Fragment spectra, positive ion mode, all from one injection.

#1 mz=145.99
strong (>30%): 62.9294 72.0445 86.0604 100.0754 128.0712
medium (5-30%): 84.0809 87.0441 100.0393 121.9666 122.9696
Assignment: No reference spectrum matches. No confident formula. Elutes at 7.7 min.

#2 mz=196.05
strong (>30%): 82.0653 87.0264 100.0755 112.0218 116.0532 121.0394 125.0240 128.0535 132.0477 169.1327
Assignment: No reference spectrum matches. No confident formula. Low-mass fragments fit 125.0240 C6H5O3+. Elutes at 7.7 min.

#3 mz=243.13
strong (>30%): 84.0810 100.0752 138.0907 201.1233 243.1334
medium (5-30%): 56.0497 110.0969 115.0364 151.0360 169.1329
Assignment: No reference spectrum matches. No confident formula. Low-mass fragments fit 84.0810 C5H10N+, 56.0497 C3H6N+. Elutes at 7.7 min.

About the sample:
Sample origin: Homo sapiens
Instrument: Q Exactive
Method: pHILIC, Q Exactive, positive mode MS/MS
Clinical group: resistant hypertension patients
Extract: chloroform/methanol/water (1:3:1)
Smoking: ExSmoker
Material: urine
Study: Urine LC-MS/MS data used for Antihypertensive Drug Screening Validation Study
